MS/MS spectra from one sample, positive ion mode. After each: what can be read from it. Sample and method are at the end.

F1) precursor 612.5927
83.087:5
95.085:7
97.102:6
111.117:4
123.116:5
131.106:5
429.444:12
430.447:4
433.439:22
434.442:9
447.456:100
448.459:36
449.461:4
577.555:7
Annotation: Ion formula probably C38H78NO4+. Some main peaks are unassigned, so the spectrum may be mixed. Observed at 1147 s.

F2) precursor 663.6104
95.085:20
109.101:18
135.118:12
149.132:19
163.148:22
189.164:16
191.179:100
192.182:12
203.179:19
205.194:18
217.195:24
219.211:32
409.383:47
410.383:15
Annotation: C46H79O2+; most likely C46H78O2 as [M+H]+. No structure assigned. Observed at 1179 s.
Structure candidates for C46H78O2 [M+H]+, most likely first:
  C=C(C)C1CCC2(C)CCC3(C)C(CCC4C5(C)CCC(OC(=O)CCCCCCCC=CCCCCCC)C(C)(C)C5CCC43C)C12 (in silico) (6%)
  CCCCCCC=CCCCCCCCC(=O)OC1CCC2(C)C(CCC3(C)C2CCC2C4=CC(C)(C)CCC4(C)CCC23C)C1(C)C (in silico) (5%)
  not listed (89%)
Peak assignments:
  409.383: C30H49+
  219.211: C16H27+
  217.195: C16H25+
  205.194: C15H25+
  203.179: C15H23+
  189.164: C14H21+
  109.101: C8H13+
  95.085: C7H11+

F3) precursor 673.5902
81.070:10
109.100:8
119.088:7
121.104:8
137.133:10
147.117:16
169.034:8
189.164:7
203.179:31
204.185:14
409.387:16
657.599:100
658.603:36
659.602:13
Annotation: Ion formula probably C42H77N2O4+. Another ion of the same compound would help confirm this. Observed at 1171 s.

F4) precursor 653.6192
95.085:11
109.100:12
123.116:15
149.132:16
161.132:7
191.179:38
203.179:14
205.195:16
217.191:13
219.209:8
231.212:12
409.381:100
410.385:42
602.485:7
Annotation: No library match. Ranked ion formulas (unconfirmed): C40H81N2O4+ (score 0.40, explains 68%). Small ions: 161.132 C12H17+, 109.100 C8H13+, 95.085 C7H11+. Observed at 1145 s.

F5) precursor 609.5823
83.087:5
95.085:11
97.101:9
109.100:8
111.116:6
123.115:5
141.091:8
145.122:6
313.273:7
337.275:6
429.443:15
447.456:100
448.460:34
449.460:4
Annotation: Ion formula probably C39H77O4+. Observed at 1188 s.
Peak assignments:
  447.456: C31H59O+
  313.273: C19H37O3+
  145.122: C8H17O2+
  141.091: C8H13O2+
  111.116: C8H15+
  109.100: C8H13+
  97.101: C7H13+
  95.085: C7H11+

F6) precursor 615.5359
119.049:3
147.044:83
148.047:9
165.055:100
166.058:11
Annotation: Ion formula probably C40H71O4+. Another ion of the same compound would help confirm this. Observed at 1168 s.
Peak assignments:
  165.055: C9H9O3+
  147.044: C9H7O2+

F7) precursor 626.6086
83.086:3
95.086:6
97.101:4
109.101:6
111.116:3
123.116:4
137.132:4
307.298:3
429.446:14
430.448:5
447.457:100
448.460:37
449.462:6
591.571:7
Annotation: Ion formula probably C39H80NO4+. Another ion of the same compound would help confirm this. Some main peaks are unassigned, so the spectrum may be mixed. Observed at 1182 s.

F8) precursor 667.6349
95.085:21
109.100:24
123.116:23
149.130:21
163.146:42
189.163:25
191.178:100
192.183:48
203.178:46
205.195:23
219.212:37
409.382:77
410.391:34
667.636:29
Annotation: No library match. No confident formula. Small ions: 109.100 C8H13+, 95.085 C7H11+. Observed at 1180 s.

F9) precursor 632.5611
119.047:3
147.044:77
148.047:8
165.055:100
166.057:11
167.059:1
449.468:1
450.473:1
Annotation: C40H74NO4+; most likely C40H70O4 as [M+NH4]+. No structure assigned. Observed at 1169 s.
Structure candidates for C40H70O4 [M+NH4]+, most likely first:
  O=C(C=Cc1ccc(O)cc1)OCCCCCCCCCCCCCCCCCCCCCCCCCCCCCCCO (in silico) (13%)
  not listed (87%)
Peak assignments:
  165.055: C9H9O3+
  147.044: C9H7O2+

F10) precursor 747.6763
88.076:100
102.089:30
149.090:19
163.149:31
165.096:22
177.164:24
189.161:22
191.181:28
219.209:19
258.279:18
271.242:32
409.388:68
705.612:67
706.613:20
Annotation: Ion formula probably C50H87N2O2+. Another ion of the same compound would help confirm this. Observed at 1167 s.

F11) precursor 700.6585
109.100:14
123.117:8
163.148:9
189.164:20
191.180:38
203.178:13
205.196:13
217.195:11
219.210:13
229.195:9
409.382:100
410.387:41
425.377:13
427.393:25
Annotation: Ion formula probably C46H86NO3+. Another ion of the same compound would help confirm this. Observed at 1174 s.

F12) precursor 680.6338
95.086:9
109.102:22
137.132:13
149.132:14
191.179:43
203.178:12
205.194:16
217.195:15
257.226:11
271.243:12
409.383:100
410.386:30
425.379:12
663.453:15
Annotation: C46H82NO2+; most likely C46H78O2 as [M+NH4]+. No structure assigned. Observed at 1180 s.
Structure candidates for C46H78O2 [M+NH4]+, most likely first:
  lanosteryl palmitoleate, CCCCCCC=CCCCCCCCC(=O)OC1CCC2(C)C3=C(CCC2C1(C)C)C1(C)CCC(C(C)CCC=C(C)C)C1(C)CC3 (12%)
  C=C(C)C1CCC2(C)CCC3(C)C(CCC4C5(C)CCC(OC(=O)CCCCCCCC=CCCCCCC)C(C)(C)C5CCC43C)C12 (in silico) (8%)
  not listed (80%)
Peak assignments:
  425.379: C30H49O+
  409.383: C30H49+
  271.243: C20H31+
  257.226: C19H29+
  217.195: C16H25+
  205.194: C15H25+
  203.178: C15H23+
  109.102: C8H13+
  95.086: C7H11+

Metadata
Source given for the study: eudicotyledons
Acquired on: Maxis II q-TOF
Preparation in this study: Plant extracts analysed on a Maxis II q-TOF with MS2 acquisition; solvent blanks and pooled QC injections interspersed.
Study design: Untargeted LC-MS/MS profiling of various Euphorbia species and plant parts (stems, trunks, pools) with QC and solvent blank runs. The design compares species, with no intervention.
Study: Various plant parts
